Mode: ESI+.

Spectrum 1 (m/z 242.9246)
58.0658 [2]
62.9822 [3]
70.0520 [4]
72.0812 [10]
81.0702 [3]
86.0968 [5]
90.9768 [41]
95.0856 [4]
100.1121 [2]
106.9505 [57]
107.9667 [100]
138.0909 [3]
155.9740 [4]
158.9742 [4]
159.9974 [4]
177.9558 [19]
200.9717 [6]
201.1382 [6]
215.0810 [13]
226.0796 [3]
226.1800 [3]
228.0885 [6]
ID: No formula scored well. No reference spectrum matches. It comes off at 19.4 min.

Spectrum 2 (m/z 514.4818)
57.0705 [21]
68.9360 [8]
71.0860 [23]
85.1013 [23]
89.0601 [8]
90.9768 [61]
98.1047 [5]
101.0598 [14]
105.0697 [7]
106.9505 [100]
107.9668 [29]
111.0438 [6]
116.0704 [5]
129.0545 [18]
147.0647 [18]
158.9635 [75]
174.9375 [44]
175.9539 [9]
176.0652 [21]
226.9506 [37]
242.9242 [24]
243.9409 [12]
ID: Low-mass fragments fit 129.0545 C6H9O3+, 116.0704 C5H10NO2+, 111.0438 C6H7O2+, 105.0697 C8H9+, 101.0598 C5H9O2+, 89.0601 C4H9O2+, 85.1013 C6H13+, 71.0860 C5H11+, 57.0705 C4H9+. No formula scored well. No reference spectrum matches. It comes off at 19.4 min.

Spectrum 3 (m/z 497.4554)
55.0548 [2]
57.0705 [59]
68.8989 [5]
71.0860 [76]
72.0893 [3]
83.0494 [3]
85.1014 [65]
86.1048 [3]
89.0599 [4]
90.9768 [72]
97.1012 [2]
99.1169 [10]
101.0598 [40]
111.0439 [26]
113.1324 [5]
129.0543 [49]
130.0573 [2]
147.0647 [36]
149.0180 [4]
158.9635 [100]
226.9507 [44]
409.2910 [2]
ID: Low-mass fragments fit 129.0543 C6H9O3+, 111.0439 C6H7O2+, 101.0598 C5H9O2+, 99.1169 C7H15+, 85.1014 C6H13+, 71.0860 C5H11+, 57.0705 C4H9+. No formula scored well. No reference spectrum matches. It comes off at 19.3 min.

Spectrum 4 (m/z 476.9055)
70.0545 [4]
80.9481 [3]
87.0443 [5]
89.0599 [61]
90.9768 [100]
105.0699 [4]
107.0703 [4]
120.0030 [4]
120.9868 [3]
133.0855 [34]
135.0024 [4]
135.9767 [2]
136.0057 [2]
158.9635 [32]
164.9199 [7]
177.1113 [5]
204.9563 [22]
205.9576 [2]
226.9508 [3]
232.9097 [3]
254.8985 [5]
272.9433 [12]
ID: Likely inorganic or metal-containing ion. Estimated probability 0.80. It comes off at 19.5 min.

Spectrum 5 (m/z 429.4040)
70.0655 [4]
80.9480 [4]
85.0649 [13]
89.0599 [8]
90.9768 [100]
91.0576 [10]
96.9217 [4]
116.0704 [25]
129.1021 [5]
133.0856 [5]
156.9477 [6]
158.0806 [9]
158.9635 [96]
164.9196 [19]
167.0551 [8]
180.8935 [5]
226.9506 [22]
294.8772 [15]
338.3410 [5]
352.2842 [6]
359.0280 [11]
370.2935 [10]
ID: Low-mass fragments fit 129.1021 C6H13N2O+, 116.0704 C5H10NO2+, 89.0599 C4H9O2+, 85.0649 C5H9O+. No formula scored well. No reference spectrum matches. It comes off at 19.6 min.

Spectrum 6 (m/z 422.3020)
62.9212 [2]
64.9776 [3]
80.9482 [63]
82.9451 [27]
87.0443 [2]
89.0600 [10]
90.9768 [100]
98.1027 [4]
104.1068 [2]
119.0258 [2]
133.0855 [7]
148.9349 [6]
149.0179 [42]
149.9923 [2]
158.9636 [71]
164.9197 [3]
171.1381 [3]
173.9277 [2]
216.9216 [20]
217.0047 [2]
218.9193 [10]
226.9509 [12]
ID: Tentative composition C23H45KNO3+. Another ion of the same compound would help confirm this. Some main peaks are unassigned, so the spectrum may be mixed. It comes off at 19.4 min.

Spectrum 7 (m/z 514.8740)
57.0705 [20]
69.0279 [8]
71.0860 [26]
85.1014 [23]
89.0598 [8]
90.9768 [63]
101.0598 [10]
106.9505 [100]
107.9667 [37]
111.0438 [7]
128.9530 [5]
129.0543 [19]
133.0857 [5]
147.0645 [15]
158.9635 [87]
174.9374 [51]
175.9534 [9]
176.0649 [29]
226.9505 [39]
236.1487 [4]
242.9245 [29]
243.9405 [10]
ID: Likely inorganic or metal-containing ion. Estimated probability 0.80. It comes off at 19.4 min.

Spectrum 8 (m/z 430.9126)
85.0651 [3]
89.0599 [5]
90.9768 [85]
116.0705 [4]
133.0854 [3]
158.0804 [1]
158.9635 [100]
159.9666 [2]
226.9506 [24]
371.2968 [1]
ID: Reads as salt cluster ion (C6H6O12Na7+). Estimated probability 0.84. It comes off at 19.3 min.

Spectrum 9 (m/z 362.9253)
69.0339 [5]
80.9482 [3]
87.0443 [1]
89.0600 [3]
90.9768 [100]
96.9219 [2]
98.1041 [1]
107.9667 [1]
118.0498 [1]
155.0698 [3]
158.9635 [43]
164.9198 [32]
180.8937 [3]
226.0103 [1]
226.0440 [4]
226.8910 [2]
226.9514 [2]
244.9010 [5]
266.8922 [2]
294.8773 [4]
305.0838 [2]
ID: Likely inorganic or metal-containing ion. Estimated probability 0.80. It comes off at 19.6 min.

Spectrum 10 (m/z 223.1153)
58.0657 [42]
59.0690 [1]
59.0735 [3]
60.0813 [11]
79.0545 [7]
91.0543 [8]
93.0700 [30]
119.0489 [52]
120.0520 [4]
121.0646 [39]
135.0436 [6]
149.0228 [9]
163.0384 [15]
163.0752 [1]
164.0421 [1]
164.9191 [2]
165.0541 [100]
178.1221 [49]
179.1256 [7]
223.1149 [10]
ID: Tentative composition C12H16NO3+. What was isolated is the M+1 isotope of that ion. Estimated probability 0.87. It comes off at 19.5 min.

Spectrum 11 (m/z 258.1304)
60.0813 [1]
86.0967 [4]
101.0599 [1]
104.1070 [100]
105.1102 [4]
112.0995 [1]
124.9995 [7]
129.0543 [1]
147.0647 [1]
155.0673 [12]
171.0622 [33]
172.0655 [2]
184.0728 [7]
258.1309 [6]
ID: Low-mass fragments fit 104.1070 C5H14NO+. Possible markers: 104.1070 (choline). Tentative formulas, best first: C10H21NNaO5+ 0.14. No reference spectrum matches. It comes off at 19.4 min.

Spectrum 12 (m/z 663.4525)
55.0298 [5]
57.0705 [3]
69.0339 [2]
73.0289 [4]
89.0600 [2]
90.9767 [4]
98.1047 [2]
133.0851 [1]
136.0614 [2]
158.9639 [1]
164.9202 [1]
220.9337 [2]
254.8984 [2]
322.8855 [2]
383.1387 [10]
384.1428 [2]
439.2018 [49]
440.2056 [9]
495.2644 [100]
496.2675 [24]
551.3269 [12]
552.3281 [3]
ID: Likely Tris(2,4-di-tert-butylphenyl)phosphate, CC(C)(C)c1ccc(OP(=O)(Oc2ccc(C(C)(C)C)cc2C(C)(C)C)Oc2ccc(C(C)(C)C)cc2C(C)(C)C)c(C(C)(C)C)c1 (C42H63O4P, [M+H]+). Estimated probability 0.80. It comes off at 19.6 min.
Peak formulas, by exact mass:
- 551.3269 C34H48O4P+
- 495.2644 C30H40O4P+
- 439.2018 C26H32O4P+
Possible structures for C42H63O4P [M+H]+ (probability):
- Tris(2,4-di-tert-butylphenyl)phosphate, CC(C)(C)c1ccc(OP(=O)(Oc2ccc(C(C)(C)C)cc2C(C)(C)C)Oc2ccc(C(C)(C)C)cc2C(C)(C)C)c(C(C)(C)C)c1: 80%
- not listed: 20%

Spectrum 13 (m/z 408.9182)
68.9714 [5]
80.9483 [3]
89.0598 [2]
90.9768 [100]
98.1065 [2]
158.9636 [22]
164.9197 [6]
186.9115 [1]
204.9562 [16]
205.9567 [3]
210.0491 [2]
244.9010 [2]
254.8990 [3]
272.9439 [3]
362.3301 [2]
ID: Likely inorganic or metal-containing ion. Estimated probability 0.80. It comes off at 19.6 min.

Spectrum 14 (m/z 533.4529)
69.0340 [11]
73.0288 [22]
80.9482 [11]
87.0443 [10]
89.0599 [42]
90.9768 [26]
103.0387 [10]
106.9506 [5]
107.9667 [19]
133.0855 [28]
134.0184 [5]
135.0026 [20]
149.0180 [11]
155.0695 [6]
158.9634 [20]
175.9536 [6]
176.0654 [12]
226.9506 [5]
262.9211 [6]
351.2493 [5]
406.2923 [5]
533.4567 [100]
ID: Tentative composition C32H62NaO4+. Another ion of the same compound would help confirm this. It comes off at 19.3 min.

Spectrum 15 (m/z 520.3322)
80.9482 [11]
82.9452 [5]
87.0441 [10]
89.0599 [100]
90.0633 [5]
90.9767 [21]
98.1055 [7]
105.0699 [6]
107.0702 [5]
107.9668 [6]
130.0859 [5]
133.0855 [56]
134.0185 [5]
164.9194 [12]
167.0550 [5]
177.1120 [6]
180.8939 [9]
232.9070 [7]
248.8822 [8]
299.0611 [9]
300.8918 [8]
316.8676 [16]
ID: [M+NH4]+ of C22H46O12; probably undecaethylene glycol, OCCOCCOCCOCCOCCOCCOCCOCCOCCOCCOCCO or a near isomer. Estimated probability 0.88. It comes off at 19.7 min.
Peak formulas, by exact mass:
- 177.1120 C8H17O4+
- 167.0550 C5H11O6+
- 133.0855 C6H13O3+
- 107.0702 C4H11O3+
- 105.0699 C8H9+
- 89.0599 C4H9O2+
- 87.0441 C4H7O2+
Possible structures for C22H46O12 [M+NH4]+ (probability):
- undecaethylene glycol, OCCOCCOCCOCCOCCOCCOCCOCCOCCOCCOCCO: 39%
- not listed: 61%

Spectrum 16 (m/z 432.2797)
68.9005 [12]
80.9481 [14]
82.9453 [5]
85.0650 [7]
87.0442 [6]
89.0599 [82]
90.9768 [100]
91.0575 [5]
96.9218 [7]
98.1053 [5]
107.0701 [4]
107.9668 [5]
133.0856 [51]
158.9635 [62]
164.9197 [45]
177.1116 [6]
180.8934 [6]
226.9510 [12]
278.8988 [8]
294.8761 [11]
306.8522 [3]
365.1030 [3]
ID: Tentative composition C18H42NO10+. Some main peaks are unassigned, so the spectrum may be mixed. It comes off at 19.7 min.

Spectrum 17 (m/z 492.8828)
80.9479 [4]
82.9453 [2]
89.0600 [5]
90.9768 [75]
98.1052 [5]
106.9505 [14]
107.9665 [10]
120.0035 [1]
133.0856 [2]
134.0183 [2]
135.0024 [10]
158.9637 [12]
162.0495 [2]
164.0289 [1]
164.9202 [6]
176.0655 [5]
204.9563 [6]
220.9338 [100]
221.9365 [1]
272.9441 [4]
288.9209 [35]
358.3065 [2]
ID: Likely inorganic or metal-containing ion. Estimated probability 0.80. It comes off at 19.5 min.

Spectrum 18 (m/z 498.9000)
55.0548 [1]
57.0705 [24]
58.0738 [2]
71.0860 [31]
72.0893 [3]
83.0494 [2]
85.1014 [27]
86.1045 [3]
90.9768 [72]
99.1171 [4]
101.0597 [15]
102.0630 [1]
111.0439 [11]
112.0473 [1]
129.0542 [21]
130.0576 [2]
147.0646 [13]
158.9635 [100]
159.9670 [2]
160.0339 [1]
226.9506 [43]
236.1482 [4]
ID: Reads as salt cluster ion (C7H3O10F6Na6+). Estimated probability 0.96. It comes off at 19.3 min.

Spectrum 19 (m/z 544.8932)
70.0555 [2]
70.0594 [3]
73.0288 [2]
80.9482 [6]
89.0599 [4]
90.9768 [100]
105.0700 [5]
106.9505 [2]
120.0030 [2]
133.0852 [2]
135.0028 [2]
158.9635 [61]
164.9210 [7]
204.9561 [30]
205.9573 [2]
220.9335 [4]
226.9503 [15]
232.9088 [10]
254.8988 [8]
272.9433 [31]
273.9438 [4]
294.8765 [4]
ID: Likely inorganic or metal-containing ion. Estimated probability 0.80. It comes off at 19.5 min.

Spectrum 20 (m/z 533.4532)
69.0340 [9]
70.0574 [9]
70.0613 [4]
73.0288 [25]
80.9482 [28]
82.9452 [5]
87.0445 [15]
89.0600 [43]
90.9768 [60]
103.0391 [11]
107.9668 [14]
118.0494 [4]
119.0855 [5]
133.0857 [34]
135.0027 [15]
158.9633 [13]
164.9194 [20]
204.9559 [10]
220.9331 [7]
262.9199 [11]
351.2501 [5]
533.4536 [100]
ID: Tentative composition C32H62NaO4+. Another ion of the same compound would help confirm this. It comes off at 19.6 min.

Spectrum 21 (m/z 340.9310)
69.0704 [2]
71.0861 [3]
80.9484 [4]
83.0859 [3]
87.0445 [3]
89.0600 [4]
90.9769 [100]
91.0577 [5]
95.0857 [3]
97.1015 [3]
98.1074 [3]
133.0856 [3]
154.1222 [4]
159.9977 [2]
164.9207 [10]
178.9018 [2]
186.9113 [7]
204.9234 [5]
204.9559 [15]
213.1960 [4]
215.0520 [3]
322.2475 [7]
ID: Likely inorganic or metal-containing ion. A better scan would help confirm this. Estimated probability 0.78. It comes off at 19.6 min.

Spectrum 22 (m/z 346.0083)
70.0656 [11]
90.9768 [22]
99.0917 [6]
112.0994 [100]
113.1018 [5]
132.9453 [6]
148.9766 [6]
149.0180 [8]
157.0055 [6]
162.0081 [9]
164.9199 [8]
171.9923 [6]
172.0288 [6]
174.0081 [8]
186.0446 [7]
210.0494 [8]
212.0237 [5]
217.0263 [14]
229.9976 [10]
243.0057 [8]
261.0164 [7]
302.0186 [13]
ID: Reads as iron adduct ion (FeC10H14N2O8+). A better scan would help confirm this. Estimated probability 0.70. It comes off at 19.4 min.

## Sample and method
Organism or sample type: Mus musculus
Mass spectrometer: Q Exactive Plus
Study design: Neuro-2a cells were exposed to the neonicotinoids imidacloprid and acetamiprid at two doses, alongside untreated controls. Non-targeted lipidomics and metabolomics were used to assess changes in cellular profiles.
Sample: material: cells; strain: Neuro-2a; treatment: acetamiprid
Dataset: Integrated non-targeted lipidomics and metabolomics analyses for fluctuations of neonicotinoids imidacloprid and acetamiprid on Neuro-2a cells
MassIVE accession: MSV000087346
